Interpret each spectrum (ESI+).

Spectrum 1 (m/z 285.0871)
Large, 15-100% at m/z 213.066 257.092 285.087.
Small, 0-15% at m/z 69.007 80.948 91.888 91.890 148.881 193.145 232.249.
Ion C15H13N2O4+, likely [M+H]+ of C15H12N2O4; structure open. Confidence 0.79. Retention 3.5 min.
Candidates for C15H12N2O4 [M+H]+, with the chance of each: Deoxynyboquinone, Cc1cc(O)nc2c1C(=O)c1c(C)cc(=O)n(C)c1C2=O, p=0.32; 2-(3,5-dimethoxyphenyl)pyrrolo[3,4-c]pyridine-1,3-dione, COc1cc(OC)cc(N2C(=O)c3ccncc3C2=O)c1, p=0.12; not listed, p=0.56
Peak assignments: m/z 213.066 C12H9N2O2+ loss of C3H4O2; m/z 257.092 C14H13N2O3+ loss of CO; m/z 285.087 precursor

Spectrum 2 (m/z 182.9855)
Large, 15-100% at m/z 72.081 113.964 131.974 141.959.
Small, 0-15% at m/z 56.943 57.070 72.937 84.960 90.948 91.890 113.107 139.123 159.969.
Likely iron adduct ion: FeC5H7N2O2+. Confidence 0.82. Retention 3.6 min.

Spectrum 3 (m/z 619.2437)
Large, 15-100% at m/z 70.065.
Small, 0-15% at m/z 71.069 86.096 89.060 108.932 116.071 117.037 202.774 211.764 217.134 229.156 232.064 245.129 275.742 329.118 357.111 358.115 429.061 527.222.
Ion C29H39N4O9S+, likely [M+H]+ of C29H38N4O9S; structure open. Confidence 0.82. Retention 3.6 min.
Peak assignments: m/z 70.065 C4H8N+; m/z 86.096 C5H12N+; m/z 89.060 C4H9O2+; m/z 116.071 C5H10NO2+; m/z 217.134 C13H17N2O+; m/z 229.156 C11H21N2O3+; m/z 232.064 C9H14NO4S+; m/z 357.111 C15H21N2O6S+

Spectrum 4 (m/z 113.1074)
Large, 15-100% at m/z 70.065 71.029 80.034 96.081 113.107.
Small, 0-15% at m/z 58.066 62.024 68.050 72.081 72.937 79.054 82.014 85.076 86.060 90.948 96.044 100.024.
Ion C6H13N2+, likely [M+H]+ of C6H12N2; structure open. Much of the strong signal is not assigned to this ion. Retention 3.6 min.

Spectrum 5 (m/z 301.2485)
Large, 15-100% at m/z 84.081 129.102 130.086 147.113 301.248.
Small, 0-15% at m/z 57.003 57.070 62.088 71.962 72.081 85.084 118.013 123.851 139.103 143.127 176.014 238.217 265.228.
Tentatively Lys-C10:0, CCCCCCCCCC(=O)NC(CCCCN)C(=O)O (C16H32N2O3, [M+H]+). Confidence 0.63. Retention 3.6 min.
Candidates for C16H32N2O3 [M+H]+, with the chance of each: Lys-C10:0, CCCCCCCCCC(=O)NC(CCCCN)C(=O)O, p=0.63; not listed, p=0.37
Peak assignments: m/z 57.070 C4H9+; m/z 72.081 C4H10N+; m/z 84.081 C5H10N+; m/z 129.102 C6H13N2O+ loss of C10H20O2; m/z 130.086 C6H12NO2+ loss of C10H21NO; m/z 147.113 C6H15N2O2+ loss of C10H18O; m/z 238.217 C15H28NO+ loss of CH5NO2; m/z 265.228 C16H29N2O+ loss of 2 H2O; m/z 301.248 precursor

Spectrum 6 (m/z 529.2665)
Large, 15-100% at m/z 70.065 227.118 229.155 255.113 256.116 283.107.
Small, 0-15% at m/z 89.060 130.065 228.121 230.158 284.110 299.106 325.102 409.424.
Tentative composition C27H37N4O7+. This ion alone may not settle the call. Confidence 0.71. Retention 3.6 min.
Peak assignments: m/z 70.065 C4H8N+; m/z 130.065 C9H8N+; m/z 227.118 C14H15N2O+; m/z 229.155 C11H21N2O3+; m/z 255.113 C15H15N2O2+; m/z 283.107 C16H15N2O3+

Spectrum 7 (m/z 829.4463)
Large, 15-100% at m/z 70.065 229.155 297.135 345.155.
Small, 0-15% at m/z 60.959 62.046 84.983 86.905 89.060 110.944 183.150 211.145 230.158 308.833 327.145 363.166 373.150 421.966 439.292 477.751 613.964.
Low-mass fragments fit 89.060 C4H9O2+, 70.065 C4H8N+. Commonly read as 70.065 (proline immonium), though other structures fit. No formula scored well. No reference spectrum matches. Retention 3.7 min.

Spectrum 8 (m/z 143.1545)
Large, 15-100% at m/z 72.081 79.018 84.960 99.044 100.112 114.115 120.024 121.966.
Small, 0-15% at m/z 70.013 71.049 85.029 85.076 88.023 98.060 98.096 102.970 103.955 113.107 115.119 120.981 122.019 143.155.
Ion C8H19N2+, likely [M+H]+ of C8H18N2; structure open. Confidence 0.84. Retention 3.7 min.
Peak assignments: m/z 72.081 C4H10N+ loss of C4H9N; m/z 85.076 C4H9N2+ loss of C4H10; m/z 98.096 C6H12N+ loss of C2H7N; m/z 100.112 C6H14N+ loss of C2H5N; m/z 113.107 C6H13N2+ loss of C2H6; m/z 143.155 precursor

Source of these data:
Source: Lactobacillus acidophilus
MS platform: Q Exactive
Preparation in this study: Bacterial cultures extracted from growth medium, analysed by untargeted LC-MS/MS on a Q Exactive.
Run details: material: bacterial culture; time: 0 h; strain: G000011985 | Lactobacillus acidophilus ATCC 832; treatment: no bile acids (control)
Dataset: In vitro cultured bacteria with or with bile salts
